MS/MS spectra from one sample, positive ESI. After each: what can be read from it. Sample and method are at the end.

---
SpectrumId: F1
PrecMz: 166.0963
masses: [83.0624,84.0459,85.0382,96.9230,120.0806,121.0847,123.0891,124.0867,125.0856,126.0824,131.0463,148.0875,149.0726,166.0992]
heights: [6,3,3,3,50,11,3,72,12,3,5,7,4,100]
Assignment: By mass alone: 124.0867 C6H10N3+, 120.0806 C8H10N+. Commonly read as 120.0806 (phenylalanine immonium), though other structures fit. tR 9.1 min.

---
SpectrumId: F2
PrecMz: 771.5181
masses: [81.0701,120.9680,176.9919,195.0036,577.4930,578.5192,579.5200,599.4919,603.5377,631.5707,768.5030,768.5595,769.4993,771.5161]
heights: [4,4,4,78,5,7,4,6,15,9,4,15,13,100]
annotation: ["C6H9+","C2H2O4P+","C3H7NaO5P+","C3H9NaO6P+",null,null,null,null,"C39H71O4+",null,null,null,null,"C40H77NaO10P+ (precursor)"]
Assignment: C40H77NaO10P+; most likely C40H77O10P as [M+Na]+. No structure assigned. Class: Glycerophospholipids. Estimated probability 0.83. tR 9.0 min.

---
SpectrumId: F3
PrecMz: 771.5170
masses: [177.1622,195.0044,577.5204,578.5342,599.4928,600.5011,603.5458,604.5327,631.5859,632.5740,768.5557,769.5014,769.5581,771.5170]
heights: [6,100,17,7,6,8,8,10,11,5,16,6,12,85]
annotation: [null,null,null,null,null,null,"C36H76O4P+",null,null,null,null,null,null,"C40H77NaO10P+ (precursor)"]
Assignment: C40H77NaO10P+; most likely C40H77O10P as [M+Na]+. No structure assigned. Estimated probability 0.84. tR 8.9 min.

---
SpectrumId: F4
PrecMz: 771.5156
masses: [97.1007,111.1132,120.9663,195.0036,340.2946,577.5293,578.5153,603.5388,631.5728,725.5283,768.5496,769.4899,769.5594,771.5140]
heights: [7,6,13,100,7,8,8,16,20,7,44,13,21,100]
annotation: ["C7H13+",null,null,"C3H9NaO6P+",null,null,null,"C39H71O4+",null,null,null,null,null,"C40H77NaO10P+ (precursor)"]
Assignment: Best ion formula, uncertain: C40H77NaO10P+. tR 8.6 min.

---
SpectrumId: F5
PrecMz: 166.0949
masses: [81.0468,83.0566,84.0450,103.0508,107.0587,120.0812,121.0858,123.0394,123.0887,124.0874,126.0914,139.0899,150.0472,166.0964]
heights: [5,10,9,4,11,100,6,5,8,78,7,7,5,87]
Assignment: By mass alone: 84.0450 C4H6NO+. tR 8.0 min.

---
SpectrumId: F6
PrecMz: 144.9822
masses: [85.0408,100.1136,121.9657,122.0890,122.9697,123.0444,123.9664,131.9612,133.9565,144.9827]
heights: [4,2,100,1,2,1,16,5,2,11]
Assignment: Reads as inorganic or metal-containing ion. Estimated probability 0.80. tR 8.6 min.

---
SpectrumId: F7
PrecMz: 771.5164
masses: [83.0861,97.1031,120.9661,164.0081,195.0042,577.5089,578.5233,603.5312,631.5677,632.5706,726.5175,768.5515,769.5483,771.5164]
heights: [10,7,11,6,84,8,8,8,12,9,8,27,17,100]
annotation: ["C6H11+",null,null,null,null,null,null,null,"C39H76NaO4+",null,null,null,null,"C40H77NaO10P+ (precursor)"]
Assignment: C40H77NaO10P+; most likely C40H77O10P as [M+Na]+. No structure assigned. Estimated probability 0.79. tR 8.6 min.

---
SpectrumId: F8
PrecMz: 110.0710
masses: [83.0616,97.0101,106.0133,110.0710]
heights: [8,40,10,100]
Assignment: Composition C5H8N3+; not identified further. A better scan would help confirm this. tR 8.5 min.

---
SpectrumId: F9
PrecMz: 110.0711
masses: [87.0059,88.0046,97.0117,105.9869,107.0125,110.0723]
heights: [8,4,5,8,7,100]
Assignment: Best ion formula, uncertain: C5H8N3+. tR 8.4 min.

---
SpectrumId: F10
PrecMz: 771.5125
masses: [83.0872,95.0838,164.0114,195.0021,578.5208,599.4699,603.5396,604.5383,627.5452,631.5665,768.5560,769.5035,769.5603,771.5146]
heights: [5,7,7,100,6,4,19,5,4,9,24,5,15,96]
annotation: [null,null,null,"C3H9NaO6P+",null,null,null,null,null,"C39H76NaO4+",null,null,null,"C40H77NaO10P+ (precursor)"]
Assignment: Best ion formula, uncertain: C40H77NaO10P+. tR 8.7 min.

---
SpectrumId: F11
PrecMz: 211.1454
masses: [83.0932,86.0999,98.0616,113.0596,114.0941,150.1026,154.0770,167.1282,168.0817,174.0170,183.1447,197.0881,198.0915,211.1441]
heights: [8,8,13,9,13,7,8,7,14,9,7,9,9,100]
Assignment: Best ion formula, uncertain: C11H19N2O2+. tR 8.2 min.

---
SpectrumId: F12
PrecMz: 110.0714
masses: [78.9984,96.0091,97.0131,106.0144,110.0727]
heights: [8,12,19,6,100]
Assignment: C5H8N3+; most likely C5H7N3 as [M+H]+. No structure assigned. tR 8.4 min.

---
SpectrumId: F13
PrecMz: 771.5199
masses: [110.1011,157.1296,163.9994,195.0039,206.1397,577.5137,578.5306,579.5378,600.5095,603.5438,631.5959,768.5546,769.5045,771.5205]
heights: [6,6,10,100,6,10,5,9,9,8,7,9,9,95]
annotation: [null,null,null,"C3H9NaO6P+",null,null,null,"C37H71O4+",null,null,null,null,null,"C40H77NaO10P+ (precursor)"]
Assignment: Best ion formula, uncertain: C40H77NaO10P+. Class: Glycerophospholipids. Estimated probability 0.57. tR 9.1 min.

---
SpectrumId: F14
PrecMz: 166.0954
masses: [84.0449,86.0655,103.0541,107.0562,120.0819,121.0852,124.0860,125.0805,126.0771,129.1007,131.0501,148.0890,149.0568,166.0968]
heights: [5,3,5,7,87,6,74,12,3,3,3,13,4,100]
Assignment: By mass alone: 84.0449 C4H6NO+. tR 8.6 min.

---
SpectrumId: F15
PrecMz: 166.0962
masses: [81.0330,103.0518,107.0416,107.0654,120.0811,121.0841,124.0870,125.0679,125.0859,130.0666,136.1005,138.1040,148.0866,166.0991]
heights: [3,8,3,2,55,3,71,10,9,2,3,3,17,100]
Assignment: By mass alone: 148.0866 C8H10N3+, 120.0811 C8H10N+. Commonly read as 120.0811 (phenylalanine immonium), though other structures fit. tR 9.1 min.

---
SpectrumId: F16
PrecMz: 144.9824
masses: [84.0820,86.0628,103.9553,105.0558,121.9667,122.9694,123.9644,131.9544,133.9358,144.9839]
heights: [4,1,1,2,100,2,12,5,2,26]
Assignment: Reads as inorganic or metal-containing ion. Estimated probability 0.80. tR 9.1 min.

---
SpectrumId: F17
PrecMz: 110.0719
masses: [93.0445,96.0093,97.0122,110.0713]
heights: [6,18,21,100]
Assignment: Best ion formula, uncertain: C5H8N3+. tR 8.6 min.

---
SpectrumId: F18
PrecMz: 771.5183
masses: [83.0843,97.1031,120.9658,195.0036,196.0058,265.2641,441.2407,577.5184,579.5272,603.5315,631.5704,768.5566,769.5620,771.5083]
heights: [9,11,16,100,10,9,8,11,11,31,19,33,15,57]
annotation: [null,null,null,"C3H9NaO6P+",null,null,"C21H39NaO6P+",null,null,null,null,null,null,"C40H77NaO10P+ (precursor)"]
Assignment: C40H77NaO10P+; most likely C40H77O10P as [M+Na]+. No structure assigned. Estimated probability 0.75. tR 8.5 min.

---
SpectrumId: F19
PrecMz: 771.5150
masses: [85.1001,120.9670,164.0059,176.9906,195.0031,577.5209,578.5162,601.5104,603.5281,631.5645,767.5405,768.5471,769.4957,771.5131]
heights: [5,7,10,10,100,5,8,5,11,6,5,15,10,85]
annotation: [null,null,null,null,"C3H9NaO6P+",null,null,null,null,"C39H76NaO4+",null,null,null,"C40H77NaO10P+ (precursor)"]
Assignment: C40H77NaO10P+; most likely C40H77O10P as [M+Na]+. No structure assigned. Estimated probability 0.88. tR 8.6 min.

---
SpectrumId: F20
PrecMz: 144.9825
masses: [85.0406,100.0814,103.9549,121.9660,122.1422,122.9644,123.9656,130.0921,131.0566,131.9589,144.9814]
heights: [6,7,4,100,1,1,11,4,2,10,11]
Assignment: Reads as inorganic or metal-containing ion. Estimated probability 0.80. tR 8.6 min.

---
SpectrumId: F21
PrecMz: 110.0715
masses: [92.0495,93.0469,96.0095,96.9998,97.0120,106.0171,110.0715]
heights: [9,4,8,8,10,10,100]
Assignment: C5H8N3+; most likely C5H7N3 as [M+H]+. No structure assigned. tR 8.1 min.

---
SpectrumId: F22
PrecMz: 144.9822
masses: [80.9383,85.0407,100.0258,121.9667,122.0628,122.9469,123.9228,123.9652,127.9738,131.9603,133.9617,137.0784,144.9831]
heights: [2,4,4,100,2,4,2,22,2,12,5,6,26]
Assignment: Reads as inorganic or metal-containing ion. Estimated probability 0.80. tR 8.6 min.

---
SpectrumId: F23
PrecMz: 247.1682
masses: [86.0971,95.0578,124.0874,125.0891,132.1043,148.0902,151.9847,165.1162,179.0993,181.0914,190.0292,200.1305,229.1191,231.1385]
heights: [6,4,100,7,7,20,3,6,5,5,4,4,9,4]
annotation: ["C5H12N+",null,"C6H10N3+",null,null,null,null,null,null,null,null,null,null,null]
Assignment: Best ion formula, uncertain: C12H19N6+. A better scan would help confirm this. Estimated probability 0.90. tR 8.2 min.

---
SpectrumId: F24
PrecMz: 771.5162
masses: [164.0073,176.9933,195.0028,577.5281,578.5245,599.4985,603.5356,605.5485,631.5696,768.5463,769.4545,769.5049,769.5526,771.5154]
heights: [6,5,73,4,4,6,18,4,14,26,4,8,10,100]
annotation: [null,"C3H7NaO5P+","C3H9NaO6P+",null,null,null,null,null,null,null,null,null,null,"C40H77NaO10P+ (precursor)"]
Assignment: C40H77NaO10P+; most likely C40H77O10P as [M+Na]+. No structure assigned. Class: Glycerophospholipids. A better scan would help confirm this. Estimated probability 0.90. tR 8.6 min.

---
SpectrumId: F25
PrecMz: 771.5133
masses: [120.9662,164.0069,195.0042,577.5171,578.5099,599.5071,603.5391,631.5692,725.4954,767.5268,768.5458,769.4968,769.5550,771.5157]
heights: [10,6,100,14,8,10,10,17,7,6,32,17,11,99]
annotation: [null,null,null,null,null,"C39H67O4+","C39H71O4+",null,null,null,null,null,null,"C40H77NaO10P+ (precursor)"]
Assignment: Best ion formula, uncertain: C40H77NaO10P+. Estimated probability 0.58. tR 8.8 min.

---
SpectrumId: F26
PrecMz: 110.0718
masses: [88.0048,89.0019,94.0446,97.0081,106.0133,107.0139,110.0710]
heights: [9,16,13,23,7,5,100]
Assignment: Best ion formula, uncertain: C5H8N3+. tR 8.5 min.

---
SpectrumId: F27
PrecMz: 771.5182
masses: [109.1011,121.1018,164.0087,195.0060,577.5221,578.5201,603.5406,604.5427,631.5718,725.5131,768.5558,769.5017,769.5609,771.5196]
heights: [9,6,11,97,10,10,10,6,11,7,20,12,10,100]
annotation: ["C8H13+","C9H13+",null,null,"C37H69O4+",null,null,null,null,"C39H75NaO8P+ (CH2O2 lost)",null,null,null,"C40H77NaO10P+ (precursor)"]
Assignment: C40H77NaO10P+; most likely C40H77O10P as [M+Na]+. No structure assigned. Class: Glycerophospholipids. Estimated probability 0.80. tR 8.9 min.

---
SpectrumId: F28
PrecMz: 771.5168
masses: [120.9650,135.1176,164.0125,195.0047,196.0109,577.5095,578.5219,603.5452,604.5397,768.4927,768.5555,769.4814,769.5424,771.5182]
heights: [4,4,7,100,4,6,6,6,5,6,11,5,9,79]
annotation: [null,"C10H15+",null,null,null,null,null,"C36H76O4P+",null,null,null,null,null,"C40H77NaO10P+ (precursor)"]
Assignment: C40H77NaO10P+; most likely C40H77O10P as [M+Na]+. No structure assigned. Estimated probability 0.83. tR 8.8 min.

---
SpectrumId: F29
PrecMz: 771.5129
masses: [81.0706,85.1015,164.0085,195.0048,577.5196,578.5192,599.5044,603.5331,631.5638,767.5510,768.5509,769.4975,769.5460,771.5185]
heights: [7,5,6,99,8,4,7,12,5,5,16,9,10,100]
annotation: ["C6H9+","C6H13+",null,null,null,null,null,null,"C39H76NaO4+",null,null,null,null,"C40H77NaO10P+ (precursor)"]
Assignment: Best ion formula, uncertain: C40H77NaO10P+. Estimated probability 0.65. tR 8.8 min.

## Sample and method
Sample origin: Escherichia coli
Acquired on: maXis 4G
Study design: Bacterial isolates cultured from American Gut bloom samples on a plate were analysed by direct injection of untreated culture supernatant. The design is a survey of isolates with solvent and plate blanks, without a treatment comparison.
Preparation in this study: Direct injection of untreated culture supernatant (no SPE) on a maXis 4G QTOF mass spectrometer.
Extract: untreated, no SPE
Method: direct injection, maXis 4G
Setting: American Gut bloom isolates
Material: culture supernatant
Dataset: AMG Bloom Attack untreated supernatant
Accession: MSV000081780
